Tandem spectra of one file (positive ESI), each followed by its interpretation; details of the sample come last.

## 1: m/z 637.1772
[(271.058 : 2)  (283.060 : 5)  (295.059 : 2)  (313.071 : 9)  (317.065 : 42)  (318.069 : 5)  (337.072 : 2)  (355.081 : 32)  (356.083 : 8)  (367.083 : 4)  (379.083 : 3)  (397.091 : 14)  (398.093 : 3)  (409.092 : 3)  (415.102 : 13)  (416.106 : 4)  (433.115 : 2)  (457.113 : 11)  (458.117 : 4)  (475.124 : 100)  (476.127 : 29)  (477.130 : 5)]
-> Likely formula C29H32O16 ([M+H]+, ion C29H33O16+). RT 3.8 min.

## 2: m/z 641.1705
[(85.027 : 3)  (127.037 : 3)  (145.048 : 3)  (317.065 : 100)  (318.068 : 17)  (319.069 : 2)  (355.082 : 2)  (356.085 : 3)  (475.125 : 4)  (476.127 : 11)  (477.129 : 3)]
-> Likely formula C28H32O17 ([M+H]+, ion C28H33O17+). Class: Flavonoids. Estimated probability 0.95. RT 3.8 min.
Structure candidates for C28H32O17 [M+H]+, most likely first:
Isorhamnetin 3-gentiobioside, COc1cc(-c2oc3cc(O)cc(O)c3c(=O)c2OC2OC(COC3OC(CO)C(O)C(O)C3O)C(O)C(O)C2O)ccc1O (30%)
Isorhamnetin 3-sophoroside, COc1cc(-c2oc3cc(O)cc(O)c3c(=O)c2OC2OC(CO)C(O)C(O)C2OC2OC(CO)C(O)C(O)C2O)ccc1O (9%)
RH-Mpap, COc1cc(O)c2c(=O)c(OC3OC(CO)C(O)C(O)C3OC3OC(CO)C(O)C(O)C3O)c(-c3ccc(O)c(O)c3)oc2c1 (3%)
not listed (58%)
Peak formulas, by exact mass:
475.125 C16H27O16+ loss of C12H6O
317.065 C16H13O7+

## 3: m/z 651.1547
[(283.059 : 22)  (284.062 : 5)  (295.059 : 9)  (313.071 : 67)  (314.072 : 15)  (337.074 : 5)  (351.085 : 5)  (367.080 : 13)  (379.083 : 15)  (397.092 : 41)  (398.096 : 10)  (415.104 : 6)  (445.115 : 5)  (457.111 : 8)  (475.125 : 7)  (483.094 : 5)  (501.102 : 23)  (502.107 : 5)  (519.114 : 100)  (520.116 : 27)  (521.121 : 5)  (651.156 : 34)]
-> Likely Vitexin 6''-O-malonyl 2''-O-xyloside, O=C(O)CC(=O)OCC1OC(c2c(O)cc(O)c3c(=O)cc(-c4ccc(O)cc4)oc23)C(OC2OCC(O)C(O)C2O)C(O)C1O or a close isomer (C29H30O17, [M+H]+). Estimated probability 0.79. RT 3.9 min.
Peak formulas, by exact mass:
651.156 C29H31O17+ precursor
519.114 C24H23O13+ loss of C5H8O4
483.094 C17H23O16+ loss of C12H8O
457.111 C23H21O10+ loss of C6H10O7
415.104 C14H23O14+
379.083 C14H19O12+
367.080 C20H15O7+
351.085 C20H15O6+
337.074 C12H17O11+
313.071 C17H13O6+
295.059 C17H11O5+
283.059 C16H11O5+

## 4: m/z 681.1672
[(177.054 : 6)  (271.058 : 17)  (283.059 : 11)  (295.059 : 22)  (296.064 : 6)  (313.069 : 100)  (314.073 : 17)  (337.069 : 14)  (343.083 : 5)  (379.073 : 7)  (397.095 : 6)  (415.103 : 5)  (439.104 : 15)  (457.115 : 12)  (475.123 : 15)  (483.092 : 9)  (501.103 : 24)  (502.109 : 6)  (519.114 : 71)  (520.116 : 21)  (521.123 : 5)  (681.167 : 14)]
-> [M+H]+ of C30H32O18; a weak lead is O=C(O)CC(=O)OCC1OC(c2c(O)cc(O)c3c(=O)cc(-c4ccc(O)cc4)oc23)C(OC2OC(CO)C(O)C(O)C2O)C(O)C1O or something close to it. Estimated probability 0.51. RT 3.9 min.
Structure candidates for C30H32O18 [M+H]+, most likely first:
O=C(O)CC(=O)OCC1OC(c2c(O)cc(O)c3c(=O)cc(-c4ccc(O)cc4)oc23)C(OC2OC(CO)C(O)C(O)C2O)C(O)C1O (42%)
not listed (58%)
Peak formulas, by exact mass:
681.167 C30H33O18+ precursor
521.123 C24H25O13+ loss of C6H8O5
457.115 C16H25O15+
439.104 C16H23O14+
415.103 C14H23O14+
397.095 C14H21O13+
343.083 C11H19O12+
337.069 C19H13O6+
313.069 C17H13O6+
295.059 C17H11O5+
283.059 C16H11O5+
271.058 C15H11O5+
177.054 C10H9O3+

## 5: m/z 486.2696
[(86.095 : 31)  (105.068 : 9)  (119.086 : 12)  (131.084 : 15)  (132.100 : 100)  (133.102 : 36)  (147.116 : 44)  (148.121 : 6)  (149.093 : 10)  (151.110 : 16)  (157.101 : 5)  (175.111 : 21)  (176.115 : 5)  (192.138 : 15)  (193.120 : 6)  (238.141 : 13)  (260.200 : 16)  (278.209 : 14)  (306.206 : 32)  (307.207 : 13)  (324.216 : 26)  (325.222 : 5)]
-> Likely formula C24H39NO9 ([M+H]+, ion C24H40NO9+). Estimated probability 0.76. RT 3.9 min.
Structure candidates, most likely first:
CCC=CCC1C(=O)CCC1CC(=O)NC(C(=O)OC1OC(CO)C(O)C(O)C1O)C(C)CC as [M+H]+ (in silico) (5%)
CCC(C)C(NC(=O)CC1CCC(O)C1CC=CCCOC1OC(CO)C(O)C(O)C1O)C(=O)O as [M+H-H2O]+ (5%)
not listed (90%)
Peak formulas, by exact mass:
324.216 C18H30NO4+ loss of C6H10O5
306.206 C18H28NO3+ loss of C6H12O6
278.209 C17H28NO2+
260.200 C17H26NO+
238.141 C13H20NO3+
193.120 C12H17O2+
192.138 C12H18NO+
175.111 C12H15O+
157.101 C12H13+
151.110 C10H15O+
147.116 C11H15+
132.100 C6H14NO2+
131.084 C10H11+
105.068 C8H9+
86.095 C5H12N+

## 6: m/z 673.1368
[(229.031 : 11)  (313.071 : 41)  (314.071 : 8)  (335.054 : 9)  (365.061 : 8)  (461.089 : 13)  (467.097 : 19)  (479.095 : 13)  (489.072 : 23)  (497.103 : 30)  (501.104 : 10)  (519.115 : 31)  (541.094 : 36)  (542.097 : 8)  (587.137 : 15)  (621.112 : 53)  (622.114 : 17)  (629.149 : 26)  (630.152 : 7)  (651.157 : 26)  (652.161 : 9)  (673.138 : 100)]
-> Ion formula C29H30NaO17+; adduct and structure open. Estimated probability 0.98. RT 3.9 min.
Peak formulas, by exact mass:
673.138 C29H30NaO17+ precursor
489.072 C24H18NaO10+ loss of C5H12O7
229.031 C7H10NaO7+

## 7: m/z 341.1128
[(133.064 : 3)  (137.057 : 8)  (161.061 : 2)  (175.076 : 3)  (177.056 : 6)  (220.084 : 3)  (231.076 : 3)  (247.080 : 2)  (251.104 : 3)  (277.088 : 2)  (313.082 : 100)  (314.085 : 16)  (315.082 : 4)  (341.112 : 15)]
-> Ion formula probably C18H17N2O5+. A better scan would help confirm this. Estimated probability 0.69. RT 4.0 min.
Peak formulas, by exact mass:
341.112 C18H17N2O5+ precursor
313.082 C16H13N2O5+ loss of C2H4
137.057 C8H9O2+

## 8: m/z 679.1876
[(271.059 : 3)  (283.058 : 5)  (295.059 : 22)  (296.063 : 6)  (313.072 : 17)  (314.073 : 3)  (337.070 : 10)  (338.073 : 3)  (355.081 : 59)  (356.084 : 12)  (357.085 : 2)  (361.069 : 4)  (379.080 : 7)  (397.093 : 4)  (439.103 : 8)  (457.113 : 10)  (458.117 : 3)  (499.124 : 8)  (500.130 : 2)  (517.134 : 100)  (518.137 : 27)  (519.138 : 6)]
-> Likely formula C31H34O17 ([M+H]+, ion C31H35O17+). RT 4.1 min.

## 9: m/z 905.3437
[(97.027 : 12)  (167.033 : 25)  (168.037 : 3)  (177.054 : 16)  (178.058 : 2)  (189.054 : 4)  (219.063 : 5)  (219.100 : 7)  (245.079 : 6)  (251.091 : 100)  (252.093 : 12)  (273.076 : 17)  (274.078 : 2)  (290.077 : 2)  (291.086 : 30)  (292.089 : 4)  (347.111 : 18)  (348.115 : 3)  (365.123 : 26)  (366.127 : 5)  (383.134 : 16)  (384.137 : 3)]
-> Ion formula probably C44H57O20+. Estimated probability 0.55. RT 4.2 min.
Peak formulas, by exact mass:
383.134 C18H23O9+
347.111 C18H19O7+
291.086 C15H15O6+
273.076 C15H13O5+
251.091 C13H15O5+
245.079 C14H13O4+
219.100 C13H15O3+
219.063 C12H11O4+
177.054 C10H9O3+
167.033 C8H7O4+
97.027 C5H5O2+

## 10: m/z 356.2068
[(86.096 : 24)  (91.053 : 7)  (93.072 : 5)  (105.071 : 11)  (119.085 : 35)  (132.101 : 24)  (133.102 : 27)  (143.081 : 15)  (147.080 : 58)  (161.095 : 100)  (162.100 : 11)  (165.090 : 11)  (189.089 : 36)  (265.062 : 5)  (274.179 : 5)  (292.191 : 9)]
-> Likely formula C18H29NO6 ([M+H]+, ion C18H30NO6+). Estimated probability 0.82. RT 4.3 min.
Peak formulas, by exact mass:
292.191 C17H26NO3+ loss of CH2O2 + H2O
274.179 C17H24NO2+ loss of CH6O4
189.089 C12H13O2+ loss of C6H17NO4
165.090 C10H13O2+ loss of C8H17NO4
161.095 C11H13O+ loss of C7H17NO5
147.080 C10H11O+
132.101 C6H14NO2+
119.085 C9H11+
91.053 C7H7+
86.096 C5H12N+

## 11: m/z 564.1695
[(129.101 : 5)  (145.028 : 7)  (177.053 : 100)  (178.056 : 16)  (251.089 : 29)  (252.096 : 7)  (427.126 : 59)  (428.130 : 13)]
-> Likely formula C26H29NO13 ([M+H]+, ion C26H30NO13+). Estimated probability 0.89. RT 4.3 min.
Peak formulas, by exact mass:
251.089 C13H15O5+
177.053 C10H9O3+
145.028 C9H5O2+

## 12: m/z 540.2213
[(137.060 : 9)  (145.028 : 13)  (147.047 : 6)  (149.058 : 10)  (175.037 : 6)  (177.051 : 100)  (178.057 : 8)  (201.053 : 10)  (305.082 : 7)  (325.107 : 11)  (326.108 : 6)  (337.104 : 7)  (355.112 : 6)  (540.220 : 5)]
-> Ion formula probably C29H34NO9+. Much of the strong signal is not assigned to this ion. RT 4.5 min.

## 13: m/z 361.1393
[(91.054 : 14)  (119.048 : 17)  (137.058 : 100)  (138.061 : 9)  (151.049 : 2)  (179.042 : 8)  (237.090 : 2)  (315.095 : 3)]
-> Likely formula C18H20N2O6 ([M+H]+, ion C18H21N2O6+). Class: Carboxylic acids and derivatives. Estimated probability 0.82. RT 4.5 min.
Peak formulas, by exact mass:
179.042 C8H7N2O3+ loss of C10H14O3
137.058 C8H9O2+
119.048 C8H7O+
91.054 C7H7+

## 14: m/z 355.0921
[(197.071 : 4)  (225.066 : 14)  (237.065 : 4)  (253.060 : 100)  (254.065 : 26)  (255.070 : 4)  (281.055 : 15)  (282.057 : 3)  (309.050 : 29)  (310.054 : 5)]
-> Losses from the precursor: C2H6O to 309.050. Candidate ion formulas, none certain: C18H15N2O6+ (score 0.70, explains 94%). Top candidate: [M+H]+ of C18H14N2O6. Assuming C18H15N2O6+: fragments: 309.050 C16H9N2O5+, 281.055 C15H9N2O4+, 253.060 C14H9N2O3+, 237.065 C14H9N2O2+, 225.066 C13H9N2O2+. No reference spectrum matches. RT 4.6 min.

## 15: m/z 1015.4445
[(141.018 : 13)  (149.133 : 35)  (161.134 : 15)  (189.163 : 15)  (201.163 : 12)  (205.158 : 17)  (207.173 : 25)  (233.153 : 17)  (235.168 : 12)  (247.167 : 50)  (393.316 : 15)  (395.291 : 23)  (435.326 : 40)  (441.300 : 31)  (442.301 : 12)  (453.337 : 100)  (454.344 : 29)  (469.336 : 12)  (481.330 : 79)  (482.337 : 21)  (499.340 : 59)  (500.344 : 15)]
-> Low-mass fragments fit 149.133 C11H17+. No confident formula. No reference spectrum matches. RT 4.7 min.

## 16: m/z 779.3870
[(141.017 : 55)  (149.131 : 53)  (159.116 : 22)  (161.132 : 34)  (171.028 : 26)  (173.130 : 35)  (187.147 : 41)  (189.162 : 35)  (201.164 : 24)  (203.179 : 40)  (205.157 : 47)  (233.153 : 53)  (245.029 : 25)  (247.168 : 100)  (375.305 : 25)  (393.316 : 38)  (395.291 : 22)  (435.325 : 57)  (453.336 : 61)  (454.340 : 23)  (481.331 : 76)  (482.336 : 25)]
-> Low-mass fragments fit 161.132 C12H17+, 159.116 C12H15+, 149.131 C11H17+. No confident formula. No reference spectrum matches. RT 4.7 min.

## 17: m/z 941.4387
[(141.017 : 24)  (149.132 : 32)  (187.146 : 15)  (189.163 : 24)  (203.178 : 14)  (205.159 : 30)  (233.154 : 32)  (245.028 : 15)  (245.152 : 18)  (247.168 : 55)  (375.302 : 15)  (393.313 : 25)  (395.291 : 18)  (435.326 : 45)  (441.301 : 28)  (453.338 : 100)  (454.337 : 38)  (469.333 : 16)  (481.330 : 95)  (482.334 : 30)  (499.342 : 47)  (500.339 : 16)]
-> Ion formula probably C46H69O20+. Estimated probability 0.81. RT 4.7 min.
Structure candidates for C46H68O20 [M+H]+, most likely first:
Betavulgaroside VIII, C=C1CCC2(C(=O)OC3OC(CO)C(O)C(O)C3O)CCC3(C)C(=CCC4C5(C)CCC(OC6OC(C(=O)O)C(O)C(OC(OCC(=O)O)C(O)C(=O)O)C6O)C(C)(C)C5CCC43C)C2C1 (22%)
not listed (78%)
Peak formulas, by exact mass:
469.333 C23H49O9+
453.338 C23H49O8+
395.291 C27H39O2+
393.313 C28H41O+
375.302 C28H39+
247.168 C16H23O2+
245.152 C16H21O2+
245.028 C9H9O8+
233.154 C15H21O2+
205.159 C14H21O+
203.178 C15H23+
189.163 C14H21+
187.146 C14H19+
149.132 C11H17+
141.017 C6H5O4+

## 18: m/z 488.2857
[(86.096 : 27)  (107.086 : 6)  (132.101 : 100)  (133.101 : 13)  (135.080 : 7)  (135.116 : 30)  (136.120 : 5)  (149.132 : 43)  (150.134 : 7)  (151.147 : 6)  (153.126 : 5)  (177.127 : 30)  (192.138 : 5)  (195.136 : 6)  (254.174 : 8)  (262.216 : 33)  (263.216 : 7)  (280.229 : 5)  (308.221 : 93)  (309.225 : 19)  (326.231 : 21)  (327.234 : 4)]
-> Likely formula C24H41NO9 ([M+H]+, ion C24H42NO9+). Class: Carboxylic acids and derivatives. Estimated probability 0.80. RT 4.7 min.
Peak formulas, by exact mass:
326.231 C18H32NO4+ loss of C6H10O5
308.221 C18H30NO3+ loss of C6H12O6
262.216 C17H28NO+
254.174 C14H24NO3+
195.136 C12H19O2+
192.138 C12H18NO+
177.127 C12H17O+
153.126 C10H17O+
151.147 C11H19+
149.132 C11H17+
135.116 C10H15+
135.080 C9H11O+
132.101 C6H14NO2+
107.086 C8H11+
86.096 C5H12N+

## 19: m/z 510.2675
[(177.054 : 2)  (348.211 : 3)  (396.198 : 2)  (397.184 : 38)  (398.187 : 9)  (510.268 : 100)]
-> Likely formula C24H41NO9 ([M+Na]+, ion C24H41NNaO9+). Class: Carboxylic acids and derivatives. This ion alone may not settle the call. Estimated probability 0.76. RT 4.7 min.
Peak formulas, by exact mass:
510.268 C24H41NNaO9+ precursor
397.184 C20H29O8+ loss of C4H12NNaO
348.211 C18H31NNaO4+ loss of C6H10O5
177.054 C10H9O3+

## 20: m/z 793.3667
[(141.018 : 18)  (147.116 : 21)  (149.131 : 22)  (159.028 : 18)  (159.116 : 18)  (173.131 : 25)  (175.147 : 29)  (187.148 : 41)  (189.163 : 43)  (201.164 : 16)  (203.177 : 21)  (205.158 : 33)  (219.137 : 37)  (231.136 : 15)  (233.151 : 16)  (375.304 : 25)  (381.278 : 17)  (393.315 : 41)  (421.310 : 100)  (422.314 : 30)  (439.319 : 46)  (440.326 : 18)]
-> Low-mass fragments fit 159.116 C12H15+, 147.116 C11H15+, 141.018 C6H5O4+. No confident formula. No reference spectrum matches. RT 4.8 min.

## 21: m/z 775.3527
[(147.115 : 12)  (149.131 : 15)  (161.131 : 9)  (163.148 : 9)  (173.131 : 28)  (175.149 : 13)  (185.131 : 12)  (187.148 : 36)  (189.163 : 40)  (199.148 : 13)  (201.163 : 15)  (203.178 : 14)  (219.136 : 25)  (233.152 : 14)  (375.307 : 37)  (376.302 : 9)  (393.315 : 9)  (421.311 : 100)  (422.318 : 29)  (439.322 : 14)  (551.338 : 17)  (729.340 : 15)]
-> Losses from the precursor: CH2O2 to 729.340. Low-mass fragments fit 173.131 C13H17+, 163.148 C12H19+, 161.131 C12H17+. No confident formula. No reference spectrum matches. RT 4.8 min.

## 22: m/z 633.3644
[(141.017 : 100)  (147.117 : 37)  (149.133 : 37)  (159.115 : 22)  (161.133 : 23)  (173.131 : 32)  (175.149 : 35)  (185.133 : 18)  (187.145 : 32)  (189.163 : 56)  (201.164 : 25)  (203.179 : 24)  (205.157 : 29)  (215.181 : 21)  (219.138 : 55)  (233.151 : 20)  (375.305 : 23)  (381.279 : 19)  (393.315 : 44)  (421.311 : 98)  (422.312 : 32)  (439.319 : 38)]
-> Likely formula C35H52O10 ([M+H]+, ion C35H53O10+). Estimated probability 0.80. RT 4.8 min.
Peak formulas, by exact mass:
439.319 C29H43O3+ loss of C6H10O7
421.311 C22H45O7+
233.151 C15H21O2+
205.157 C14H21O+
203.179 C15H23+
201.164 C15H21+
189.163 C14H21+
187.145 C14H19+
173.131 C13H17+
159.115 C12H15+
149.133 C11H17+
147.117 C11H15+
141.017 C6H5O4+

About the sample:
Source given for the study: food metagenome
Acquired on: maXis
Preparation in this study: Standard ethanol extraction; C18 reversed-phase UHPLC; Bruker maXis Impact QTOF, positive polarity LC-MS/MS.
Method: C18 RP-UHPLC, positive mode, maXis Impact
Extract: ethanol
Material: red chard, stem
Data set: GFOP - Food - Plate20 fruit/veg
Keywords: Global FoodOmics, GFOP, food, fruit, vegetable, metabolome
